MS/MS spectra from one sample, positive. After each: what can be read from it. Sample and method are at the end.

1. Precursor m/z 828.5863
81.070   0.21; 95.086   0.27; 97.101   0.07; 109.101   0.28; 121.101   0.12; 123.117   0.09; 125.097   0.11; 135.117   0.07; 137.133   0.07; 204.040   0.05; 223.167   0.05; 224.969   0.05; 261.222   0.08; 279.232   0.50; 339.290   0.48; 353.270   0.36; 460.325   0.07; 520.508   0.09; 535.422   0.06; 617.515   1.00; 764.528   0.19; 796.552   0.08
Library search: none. No formula scored well. Fragments with one fitting formula: 125.097 C8H13O+, 121.101 C9H13+, 109.101 C8H13+, 95.086 C7H11+, 81.070 C6H9+. tR 9.8 min.

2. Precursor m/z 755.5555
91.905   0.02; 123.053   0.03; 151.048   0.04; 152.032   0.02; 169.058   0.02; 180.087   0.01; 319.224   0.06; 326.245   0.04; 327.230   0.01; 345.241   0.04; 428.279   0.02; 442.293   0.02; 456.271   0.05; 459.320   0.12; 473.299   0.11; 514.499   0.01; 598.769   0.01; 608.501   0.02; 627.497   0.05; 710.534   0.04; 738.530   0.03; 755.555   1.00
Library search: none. Tentative formulas, best first: C40H75N4O9+ (94% of fragment height). Neutral losses: NH3 to 738.530, CH3NO to 710.534. tR 10.0 min.

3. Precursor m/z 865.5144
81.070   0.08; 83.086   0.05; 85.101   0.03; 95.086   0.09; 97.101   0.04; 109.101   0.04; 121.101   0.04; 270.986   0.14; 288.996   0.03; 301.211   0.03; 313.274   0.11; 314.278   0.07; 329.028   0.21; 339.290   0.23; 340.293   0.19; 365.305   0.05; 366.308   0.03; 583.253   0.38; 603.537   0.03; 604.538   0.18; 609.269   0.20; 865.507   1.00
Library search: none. No formula scored well. Fragments with one fitting formula: 109.101 C8H13+, 97.101 C7H13+, 95.086 C7H11+, 83.086 C6H11+, 81.070 C6H9+. tR 10.2 min.

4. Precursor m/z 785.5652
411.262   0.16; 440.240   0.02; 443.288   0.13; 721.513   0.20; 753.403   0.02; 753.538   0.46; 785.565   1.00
Best ion formula, uncertain: C44H78N2NaO8+. This ion alone may not settle the call. tR 10.3 min.

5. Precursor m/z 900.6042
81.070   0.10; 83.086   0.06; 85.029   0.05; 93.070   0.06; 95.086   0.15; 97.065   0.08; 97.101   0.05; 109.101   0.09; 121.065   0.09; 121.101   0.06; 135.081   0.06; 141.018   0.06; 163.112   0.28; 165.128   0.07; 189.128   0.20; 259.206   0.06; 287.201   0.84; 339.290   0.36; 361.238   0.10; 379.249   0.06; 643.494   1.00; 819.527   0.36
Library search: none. No formula scored well. Fragments with one fitting formula: 163.112 C11H15O+, 121.065 C8H9O+, 109.101 C8H13+, 95.086 C7H11+, 81.070 C6H9+. tR 9.7 min.

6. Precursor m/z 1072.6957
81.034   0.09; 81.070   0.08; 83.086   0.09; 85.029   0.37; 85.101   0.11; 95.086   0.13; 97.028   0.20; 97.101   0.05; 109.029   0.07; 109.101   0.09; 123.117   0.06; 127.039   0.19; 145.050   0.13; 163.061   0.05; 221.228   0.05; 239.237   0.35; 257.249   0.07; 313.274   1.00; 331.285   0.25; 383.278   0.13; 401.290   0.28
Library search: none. No formula scored well. Fragments with one fitting formula: 145.050 C6H9O4+, 127.039 C6H7O3+, 97.028 C5H5O2+, 95.086 C7H11+, 85.029 C4H5O2+. tR 9.7 min.

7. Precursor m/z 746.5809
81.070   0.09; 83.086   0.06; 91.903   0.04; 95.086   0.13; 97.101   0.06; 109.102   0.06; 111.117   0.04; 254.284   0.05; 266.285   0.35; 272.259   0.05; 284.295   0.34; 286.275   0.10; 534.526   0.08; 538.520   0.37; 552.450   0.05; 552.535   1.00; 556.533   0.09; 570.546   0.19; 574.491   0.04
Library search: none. Tentative formulas, best first: C41H80NO10+ (92% of fragment height). Fragments with one fitting formula: 109.102 C8H13+, 97.101 C7H13+, 95.086 C7H11+, 83.086 C6H11+, 81.070 C6H9+. tR 9.9 min.

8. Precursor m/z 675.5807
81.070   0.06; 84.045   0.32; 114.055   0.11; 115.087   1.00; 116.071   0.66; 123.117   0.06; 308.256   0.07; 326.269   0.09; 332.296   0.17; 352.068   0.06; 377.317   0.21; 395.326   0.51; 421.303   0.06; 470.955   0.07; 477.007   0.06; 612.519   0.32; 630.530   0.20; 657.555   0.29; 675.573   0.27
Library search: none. No formula scored well. Fragments with one fitting formula: 116.071 C5H10NO2+, 115.087 C5H11N2O+, 114.055 C5H8NO2+, 84.045 C4H6NO+, 81.070 C6H9+. Possible markers: 84.045 (glutamate or glutamine fragment). tR 10.0 min.

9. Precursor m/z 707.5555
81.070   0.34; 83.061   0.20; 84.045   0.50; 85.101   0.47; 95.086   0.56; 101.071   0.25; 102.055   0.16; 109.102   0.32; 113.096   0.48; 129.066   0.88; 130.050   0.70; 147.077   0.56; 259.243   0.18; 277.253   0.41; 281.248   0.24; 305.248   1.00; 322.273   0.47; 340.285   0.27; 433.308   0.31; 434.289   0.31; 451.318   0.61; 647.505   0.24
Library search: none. No formula scored well. Fragments with one fitting formula: 147.077 C5H11N2O3+, 130.050 C5H8NO3+, 129.066 C5H9N2O2+, 95.086 C7H11+, 84.045 C4H6NO+. Possible markers: 84.045 (glutamate or glutamine fragment). tR 9.9 min.

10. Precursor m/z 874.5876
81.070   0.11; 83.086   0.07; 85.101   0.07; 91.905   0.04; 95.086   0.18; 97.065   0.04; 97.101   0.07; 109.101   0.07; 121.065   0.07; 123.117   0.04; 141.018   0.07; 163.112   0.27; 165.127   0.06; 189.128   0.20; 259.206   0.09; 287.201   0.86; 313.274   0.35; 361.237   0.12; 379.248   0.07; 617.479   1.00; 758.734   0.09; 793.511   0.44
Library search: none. No formula scored well. Fragments with one fitting formula: 163.112 C11H15O+, 109.101 C8H13+, 95.086 C7H11+, 83.086 C6H11+, 81.070 C6H9+. tR 9.6 min.

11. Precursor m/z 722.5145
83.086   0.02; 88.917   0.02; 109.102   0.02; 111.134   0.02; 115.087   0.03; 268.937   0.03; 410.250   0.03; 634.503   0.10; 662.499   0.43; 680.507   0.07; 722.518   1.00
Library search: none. No formula scored well. Fragments with one fitting formula: 115.087 C5H11N2O+, 109.102 C8H13+, 83.086 C6H11+. tR 9.8 min.

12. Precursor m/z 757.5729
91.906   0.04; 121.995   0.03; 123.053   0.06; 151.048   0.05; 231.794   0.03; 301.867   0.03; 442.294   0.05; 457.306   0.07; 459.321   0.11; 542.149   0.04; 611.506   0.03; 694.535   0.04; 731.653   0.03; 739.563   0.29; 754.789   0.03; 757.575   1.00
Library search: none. Tentative formulas, best first: C45H77N2O7+ (62% of fragment height). Neutral losses: H2O to 739.563. tR 9.8 min.

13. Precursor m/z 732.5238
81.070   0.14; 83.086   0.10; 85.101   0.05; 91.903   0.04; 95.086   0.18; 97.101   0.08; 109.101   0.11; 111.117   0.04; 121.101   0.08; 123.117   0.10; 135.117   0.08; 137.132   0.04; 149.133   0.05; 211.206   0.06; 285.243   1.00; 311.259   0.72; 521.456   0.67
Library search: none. Tentative formulas, best first: C39H74NO11+ (92% of fragment height). Fragments with one fitting formula: 123.117 C9H15+, 109.101 C8H13+, 95.086 C7H11+, 83.086 C6H11+, 81.070 C6H9+. tR 10.3 min.

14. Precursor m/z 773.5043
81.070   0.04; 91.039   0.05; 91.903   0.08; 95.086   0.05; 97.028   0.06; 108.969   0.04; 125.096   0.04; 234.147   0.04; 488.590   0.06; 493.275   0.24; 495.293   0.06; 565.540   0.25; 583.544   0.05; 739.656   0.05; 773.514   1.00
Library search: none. No formula scored well. Fragments with one fitting formula: 97.028 C5H5O2+, 95.086 C7H11+, 91.039 C3H7O3+, 81.070 C6H9+. tR 10.1 min.

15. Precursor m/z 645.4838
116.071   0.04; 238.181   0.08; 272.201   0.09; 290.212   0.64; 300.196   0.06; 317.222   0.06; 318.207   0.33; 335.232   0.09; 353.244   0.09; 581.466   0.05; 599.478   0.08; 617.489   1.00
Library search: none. Tentative formulas, best first: C38H65N2O6+ (92% of fragment height). If right, neutral C38H64N2O6, [M+H]+. Assuming C38H65N2O6+: fragment formulas: 617.489 C37H65N2O5+, 353.244 C19H33N2O4+, 318.207 C19H28NO3+, 290.212 C18H28NO2+. Neutral losses: CO to 617.489. tR 9.9 min.

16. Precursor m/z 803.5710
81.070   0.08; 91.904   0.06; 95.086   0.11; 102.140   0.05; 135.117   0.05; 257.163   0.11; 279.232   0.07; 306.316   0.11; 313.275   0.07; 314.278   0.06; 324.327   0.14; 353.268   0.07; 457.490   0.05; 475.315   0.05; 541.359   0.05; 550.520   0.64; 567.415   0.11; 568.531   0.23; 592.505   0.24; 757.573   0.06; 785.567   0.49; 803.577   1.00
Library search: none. No formula scored well. Fragments with one fitting formula: 135.117 C10H15+, 95.086 C7H11+, 81.070 C6H9+. tR 9.7 min.

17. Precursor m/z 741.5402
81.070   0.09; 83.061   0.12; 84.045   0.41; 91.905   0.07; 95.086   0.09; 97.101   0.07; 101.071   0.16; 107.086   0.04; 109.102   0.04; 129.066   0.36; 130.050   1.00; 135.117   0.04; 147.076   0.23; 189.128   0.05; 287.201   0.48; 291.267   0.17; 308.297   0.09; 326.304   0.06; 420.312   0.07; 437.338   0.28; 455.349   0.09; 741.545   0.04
Best ion formula, uncertain: C44H73N2O7+. tR 9.8 min.

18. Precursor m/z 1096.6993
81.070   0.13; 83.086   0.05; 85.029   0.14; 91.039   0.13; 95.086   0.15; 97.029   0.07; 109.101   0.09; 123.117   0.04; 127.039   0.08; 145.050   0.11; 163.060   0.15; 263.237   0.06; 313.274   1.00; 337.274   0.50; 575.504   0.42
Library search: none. No formula scored well. Fragments with one fitting formula: 109.101 C8H13+, 95.086 C7H11+, 91.039 C3H7O3+, 85.029 C4H5O2+, 81.070 C6H9+. tR 9.7 min.

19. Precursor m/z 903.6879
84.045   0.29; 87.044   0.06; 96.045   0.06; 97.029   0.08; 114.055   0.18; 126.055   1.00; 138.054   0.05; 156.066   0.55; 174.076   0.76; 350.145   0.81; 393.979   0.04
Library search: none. No formula scored well. Fragments with one fitting formula: 156.066 C7H10NO3+, 126.055 C6H8NO2+, 114.055 C5H8NO2+, 97.029 C5H5O2+, 84.045 C4H6NO+. Possible markers: 84.045 (glutamate or glutamine fragment). tR 10.1 min.

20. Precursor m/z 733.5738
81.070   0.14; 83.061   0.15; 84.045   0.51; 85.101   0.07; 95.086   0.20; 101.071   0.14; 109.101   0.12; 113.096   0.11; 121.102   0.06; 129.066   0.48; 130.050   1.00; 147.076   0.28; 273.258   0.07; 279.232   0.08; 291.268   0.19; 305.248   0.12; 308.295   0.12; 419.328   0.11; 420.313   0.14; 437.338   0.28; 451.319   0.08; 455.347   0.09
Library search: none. No formula scored well. Fragments with one fitting formula: 147.076 C5H11N2O3+, 130.050 C5H8NO3+, 129.066 C5H9N2O2+, 95.086 C7H11+, 84.045 C4H6NO+. Possible markers: 84.045 (glutamate or glutamine fragment). tR 9.9 min.

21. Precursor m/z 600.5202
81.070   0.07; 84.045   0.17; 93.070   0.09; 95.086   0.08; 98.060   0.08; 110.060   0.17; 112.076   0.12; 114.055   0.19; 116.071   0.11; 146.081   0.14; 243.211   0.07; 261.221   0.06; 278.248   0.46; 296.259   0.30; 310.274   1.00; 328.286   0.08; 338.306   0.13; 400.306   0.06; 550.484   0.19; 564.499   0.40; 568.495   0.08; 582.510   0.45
Tentatively the lipid Cer 35:1;O5 (C35H69NO6, [M+H]+). tR 9.8 min.

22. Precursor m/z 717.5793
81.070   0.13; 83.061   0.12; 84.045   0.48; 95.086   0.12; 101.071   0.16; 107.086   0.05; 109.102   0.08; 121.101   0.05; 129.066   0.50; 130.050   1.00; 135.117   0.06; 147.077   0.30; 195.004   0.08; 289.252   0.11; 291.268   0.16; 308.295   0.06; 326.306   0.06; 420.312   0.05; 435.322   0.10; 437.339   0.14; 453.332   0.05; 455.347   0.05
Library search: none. No formula scored well. Fragments with one fitting formula: 147.077 C5H11N2O3+, 130.050 C5H8NO3+, 129.066 C5H9N2O2+, 101.071 C4H9N2O+, 84.045 C4H6NO+. Possible markers: 84.045 (glutamate or glutamine fragment). tR 9.8 min.

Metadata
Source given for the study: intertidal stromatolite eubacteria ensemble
Acquired on: Q Exactive
Study design: Stromatolite samples from an intertidal pool were profiled by LC-MS/MS for natural products. Four subsamples (flags) were extracted, and one bulk extract was separated into C18 flash chromatography fractions.
Preparation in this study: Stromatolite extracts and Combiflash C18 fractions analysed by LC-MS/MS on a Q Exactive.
Setting: intertidal pool
Data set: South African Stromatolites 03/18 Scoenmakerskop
